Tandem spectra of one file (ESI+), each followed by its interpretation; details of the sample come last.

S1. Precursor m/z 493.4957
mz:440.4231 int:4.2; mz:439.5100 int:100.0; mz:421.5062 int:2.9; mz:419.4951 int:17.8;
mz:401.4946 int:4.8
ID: Tentative composition C33H65O2+. This scan alone may not settle the call. Much of the strong signal is not assigned to this ion. It comes off at 3892 s.

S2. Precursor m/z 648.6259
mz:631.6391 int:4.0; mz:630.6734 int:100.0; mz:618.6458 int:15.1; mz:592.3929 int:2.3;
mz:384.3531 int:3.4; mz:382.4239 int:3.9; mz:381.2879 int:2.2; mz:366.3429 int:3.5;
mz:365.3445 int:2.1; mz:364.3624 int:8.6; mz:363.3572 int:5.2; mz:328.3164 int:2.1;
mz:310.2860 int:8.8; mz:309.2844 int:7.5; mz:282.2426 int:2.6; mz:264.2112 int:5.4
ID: Ion formula C42H82NO3+; adduct and structure open. This scan alone may not settle the call. Much of the strong signal is not assigned to this ion. It comes off at 3894 s.

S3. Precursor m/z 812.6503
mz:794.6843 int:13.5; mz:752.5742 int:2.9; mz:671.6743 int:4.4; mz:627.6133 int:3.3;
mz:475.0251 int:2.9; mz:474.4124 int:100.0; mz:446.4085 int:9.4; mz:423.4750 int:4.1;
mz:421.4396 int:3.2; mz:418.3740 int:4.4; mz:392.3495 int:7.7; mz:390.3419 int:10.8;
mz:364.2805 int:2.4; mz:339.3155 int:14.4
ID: Ion formula C47H91NO7P+; adduct and structure open. This scan alone may not settle the call. It comes off at 3895 s.

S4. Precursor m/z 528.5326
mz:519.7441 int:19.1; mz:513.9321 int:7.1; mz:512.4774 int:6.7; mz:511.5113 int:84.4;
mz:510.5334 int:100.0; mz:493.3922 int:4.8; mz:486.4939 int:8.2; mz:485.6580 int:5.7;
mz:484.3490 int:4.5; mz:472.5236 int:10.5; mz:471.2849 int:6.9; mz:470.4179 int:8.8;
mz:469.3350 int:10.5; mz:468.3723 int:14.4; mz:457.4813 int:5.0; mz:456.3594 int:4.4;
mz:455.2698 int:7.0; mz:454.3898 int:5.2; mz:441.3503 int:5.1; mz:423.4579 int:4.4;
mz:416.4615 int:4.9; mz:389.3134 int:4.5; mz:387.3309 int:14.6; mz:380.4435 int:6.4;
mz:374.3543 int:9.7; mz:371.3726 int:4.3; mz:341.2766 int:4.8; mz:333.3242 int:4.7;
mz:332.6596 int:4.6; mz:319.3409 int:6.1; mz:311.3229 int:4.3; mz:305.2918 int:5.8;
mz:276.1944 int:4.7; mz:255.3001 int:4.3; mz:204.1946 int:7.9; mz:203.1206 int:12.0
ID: Tentative composition C33H70NO3+. It comes off at 3898 s.

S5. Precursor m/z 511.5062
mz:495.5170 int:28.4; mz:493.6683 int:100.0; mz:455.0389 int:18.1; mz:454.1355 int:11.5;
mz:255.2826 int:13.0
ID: Ion formula C33H67O3+; adduct and structure open. This scan alone may not settle the call. It comes off at 3899 s.

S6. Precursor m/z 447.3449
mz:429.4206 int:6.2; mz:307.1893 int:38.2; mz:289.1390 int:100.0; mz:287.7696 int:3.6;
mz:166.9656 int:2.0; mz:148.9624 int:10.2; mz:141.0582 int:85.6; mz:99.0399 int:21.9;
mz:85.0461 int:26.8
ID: Tentative composition C28H47O4+. Much of the strong signal is not assigned to this ion. It comes off at 3901 s.

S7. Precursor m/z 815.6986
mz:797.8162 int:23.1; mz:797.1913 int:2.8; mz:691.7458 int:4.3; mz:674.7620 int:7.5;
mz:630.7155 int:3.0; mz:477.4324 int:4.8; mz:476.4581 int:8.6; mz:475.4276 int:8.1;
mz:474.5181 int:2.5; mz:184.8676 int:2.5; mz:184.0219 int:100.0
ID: Tentative composition C47H96N2O6P+. This scan alone may not settle the call. Much of the strong signal is not assigned to this ion. It comes off at 3902 s.

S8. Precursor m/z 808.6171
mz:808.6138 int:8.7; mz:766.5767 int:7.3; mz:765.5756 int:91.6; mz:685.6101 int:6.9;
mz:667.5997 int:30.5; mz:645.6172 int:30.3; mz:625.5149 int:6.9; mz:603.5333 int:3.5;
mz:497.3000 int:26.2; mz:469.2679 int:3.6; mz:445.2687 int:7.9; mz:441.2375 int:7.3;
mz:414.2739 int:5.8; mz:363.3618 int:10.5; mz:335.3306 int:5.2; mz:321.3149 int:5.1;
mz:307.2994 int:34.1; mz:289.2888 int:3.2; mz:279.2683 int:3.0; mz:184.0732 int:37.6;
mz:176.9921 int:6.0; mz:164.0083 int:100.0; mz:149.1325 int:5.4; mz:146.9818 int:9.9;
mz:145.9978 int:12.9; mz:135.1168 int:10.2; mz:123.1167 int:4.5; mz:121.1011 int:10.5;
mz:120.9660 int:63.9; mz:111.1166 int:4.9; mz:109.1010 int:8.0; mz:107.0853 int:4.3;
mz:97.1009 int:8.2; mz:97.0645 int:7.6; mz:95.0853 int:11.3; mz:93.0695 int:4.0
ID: Tentative composition C47H87NO7P+. Likely class: Glycerophospholipids. It comes off at 3903 s.
Peaks: m/z 95.0853 C7H11+; m/z 97.0645 C6H9O+; m/z 97.1009 C7H13+; m/z 107.0853 C8H11+; m/z 109.1010 C8H13+; m/z 111.1166 C8H15+; m/z 121.1011 C9H13+; m/z 123.1167 C9H15+; m/z 135.1168 C10H15+; m/z 149.1325 C11H17+; m/z 184.0732 C5H15NO4P+; m/z 307.2994 C21H39O+; m/z 321.3149 C22H41O+; m/z 335.3306 C23H43O+; m/z 363.3618 C25H47O+; m/z 625.5149 C34H74O7P+; m/z 645.6172 C43H81O3+; m/z 667.5997 C45H79O3+; m/z 685.6101 C45H81O4+; m/z 765.5756 C45H82O7P+ (C2H5N lost); m/z 808.6138 C47H87NO7P+ (precursor)

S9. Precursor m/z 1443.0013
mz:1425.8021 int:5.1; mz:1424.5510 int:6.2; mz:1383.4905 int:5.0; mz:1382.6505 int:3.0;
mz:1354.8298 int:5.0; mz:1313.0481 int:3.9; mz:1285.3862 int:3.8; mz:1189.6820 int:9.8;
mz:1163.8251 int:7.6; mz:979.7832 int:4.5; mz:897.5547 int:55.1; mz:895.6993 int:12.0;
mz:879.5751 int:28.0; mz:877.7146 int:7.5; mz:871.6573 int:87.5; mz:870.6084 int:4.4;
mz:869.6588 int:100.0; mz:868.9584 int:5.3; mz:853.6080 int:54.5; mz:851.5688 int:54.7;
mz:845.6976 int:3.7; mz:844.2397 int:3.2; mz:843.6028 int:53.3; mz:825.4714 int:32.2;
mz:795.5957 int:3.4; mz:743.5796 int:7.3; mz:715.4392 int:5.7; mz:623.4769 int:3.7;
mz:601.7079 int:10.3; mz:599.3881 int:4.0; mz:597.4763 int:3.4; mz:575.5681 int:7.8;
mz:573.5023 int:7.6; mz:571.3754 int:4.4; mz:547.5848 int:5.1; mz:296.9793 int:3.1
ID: Tentative composition C79H146NO17P2+. Much of the strong signal is not assigned to this ion. It comes off at 3909 s.

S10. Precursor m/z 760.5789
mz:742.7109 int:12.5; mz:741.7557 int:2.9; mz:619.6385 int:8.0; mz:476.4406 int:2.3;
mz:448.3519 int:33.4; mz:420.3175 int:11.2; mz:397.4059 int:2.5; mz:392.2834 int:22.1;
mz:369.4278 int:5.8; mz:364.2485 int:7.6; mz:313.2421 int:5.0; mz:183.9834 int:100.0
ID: Tentative composition C42H83NO8P+. This scan alone may not settle the call. Much of the strong signal is not assigned to this ion. It comes off at 3912 s.

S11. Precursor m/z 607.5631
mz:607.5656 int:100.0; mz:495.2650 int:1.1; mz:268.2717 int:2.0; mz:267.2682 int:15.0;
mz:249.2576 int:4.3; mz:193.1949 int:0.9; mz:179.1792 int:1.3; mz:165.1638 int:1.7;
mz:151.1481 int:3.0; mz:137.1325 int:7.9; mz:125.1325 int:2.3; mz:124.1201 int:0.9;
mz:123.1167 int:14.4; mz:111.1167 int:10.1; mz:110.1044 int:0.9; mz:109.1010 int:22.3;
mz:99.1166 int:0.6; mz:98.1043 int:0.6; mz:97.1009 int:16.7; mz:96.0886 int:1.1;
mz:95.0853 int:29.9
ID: Ion formula C39H75O4+; adduct and structure open. Likely class: Glycerolipids. It comes off at 3913 s.
Peaks: m/z 95.0853 C7H11+; m/z 97.1009 C7H13+; m/z 109.1010 C8H13+; m/z 111.1167 C8H15+; m/z 123.1167 C9H15+; m/z 125.1325 C9H17+; m/z 137.1325 C10H17+; m/z 151.1481 C11H19+; m/z 165.1638 C12H21+; m/z 179.1792 C13H23+; m/z 249.2576 C18H33+; m/z 267.2682 C18H35O+; m/z 607.5656 C39H75O4+ (precursor)

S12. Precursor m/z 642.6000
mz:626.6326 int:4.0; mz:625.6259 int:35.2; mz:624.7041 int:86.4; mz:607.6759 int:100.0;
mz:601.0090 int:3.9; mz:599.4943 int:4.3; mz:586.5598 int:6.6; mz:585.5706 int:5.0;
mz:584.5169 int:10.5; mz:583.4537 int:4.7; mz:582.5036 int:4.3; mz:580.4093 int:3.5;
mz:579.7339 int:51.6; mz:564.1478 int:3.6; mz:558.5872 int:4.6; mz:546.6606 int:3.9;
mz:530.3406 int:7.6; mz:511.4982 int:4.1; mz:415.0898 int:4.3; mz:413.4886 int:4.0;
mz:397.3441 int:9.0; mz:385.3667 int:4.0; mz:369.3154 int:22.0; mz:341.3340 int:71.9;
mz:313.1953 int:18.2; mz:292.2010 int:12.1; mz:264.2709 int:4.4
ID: Tentative composition C39H80NO5+. It comes off at 3914 s.

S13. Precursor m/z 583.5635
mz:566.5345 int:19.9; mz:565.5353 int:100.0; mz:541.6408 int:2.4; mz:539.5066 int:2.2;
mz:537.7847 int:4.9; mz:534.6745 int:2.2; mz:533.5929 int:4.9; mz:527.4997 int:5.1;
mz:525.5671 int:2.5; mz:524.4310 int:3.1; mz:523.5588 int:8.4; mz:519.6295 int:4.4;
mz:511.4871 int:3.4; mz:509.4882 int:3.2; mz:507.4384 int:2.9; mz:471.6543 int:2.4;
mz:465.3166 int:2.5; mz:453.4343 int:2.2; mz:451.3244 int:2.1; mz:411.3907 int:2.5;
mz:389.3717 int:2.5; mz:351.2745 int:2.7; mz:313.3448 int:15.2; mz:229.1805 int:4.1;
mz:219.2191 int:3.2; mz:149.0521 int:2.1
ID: Ion formula C37H75O4+; adduct and structure open. This scan alone may not settle the call. It comes off at 3920 s.

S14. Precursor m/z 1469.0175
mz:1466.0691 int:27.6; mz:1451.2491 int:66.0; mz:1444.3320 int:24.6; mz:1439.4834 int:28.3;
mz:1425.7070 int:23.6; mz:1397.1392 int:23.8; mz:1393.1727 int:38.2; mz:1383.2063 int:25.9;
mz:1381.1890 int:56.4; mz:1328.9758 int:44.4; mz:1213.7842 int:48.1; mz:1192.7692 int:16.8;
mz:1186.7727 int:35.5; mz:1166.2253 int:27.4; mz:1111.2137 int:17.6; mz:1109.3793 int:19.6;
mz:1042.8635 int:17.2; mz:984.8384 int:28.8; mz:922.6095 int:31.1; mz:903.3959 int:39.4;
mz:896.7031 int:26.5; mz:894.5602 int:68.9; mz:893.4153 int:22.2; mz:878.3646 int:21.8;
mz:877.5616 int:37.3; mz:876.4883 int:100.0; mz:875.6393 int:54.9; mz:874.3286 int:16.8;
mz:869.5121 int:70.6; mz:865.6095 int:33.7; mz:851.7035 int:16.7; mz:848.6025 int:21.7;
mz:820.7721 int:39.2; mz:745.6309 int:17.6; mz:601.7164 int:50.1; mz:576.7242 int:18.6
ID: Tentative composition C81H148NO17P2+. Much of the strong signal is not assigned to this ion. It comes off at 3923 s.

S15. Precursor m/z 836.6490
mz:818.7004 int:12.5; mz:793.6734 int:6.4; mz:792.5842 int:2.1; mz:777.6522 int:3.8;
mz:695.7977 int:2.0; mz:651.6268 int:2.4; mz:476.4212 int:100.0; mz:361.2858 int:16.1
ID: Ion formula C49H91NO7P+; adduct and structure open. Likely class: Glycerophospholipids. This scan alone may not settle the call. It comes off at 3925 s.
Peaks: m/z 361.2858 C20H42O3P+; m/z 476.4212 C27H59NO3P+

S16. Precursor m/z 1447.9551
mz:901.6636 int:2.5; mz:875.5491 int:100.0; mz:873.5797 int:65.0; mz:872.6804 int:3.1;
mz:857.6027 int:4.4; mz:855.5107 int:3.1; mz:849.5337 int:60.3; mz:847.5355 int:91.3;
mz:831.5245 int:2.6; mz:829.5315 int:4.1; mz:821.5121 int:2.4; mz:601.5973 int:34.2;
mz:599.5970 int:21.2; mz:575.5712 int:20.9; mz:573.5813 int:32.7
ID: Tentative composition C79H142NaO17P2+. Another ion of the same compound would help confirm this. Much of the strong signal is not assigned to this ion. It comes off at 3927 s.

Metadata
Sample origin: Homo sapiens
Mass spectrometer: LTQ Orbitrap Velos
Method: lipidomics, positive mode
Material: Calu-3 2B4 cells
Treatment: MERS-CoV delta16 mutant infection
Time: 12 hours
Data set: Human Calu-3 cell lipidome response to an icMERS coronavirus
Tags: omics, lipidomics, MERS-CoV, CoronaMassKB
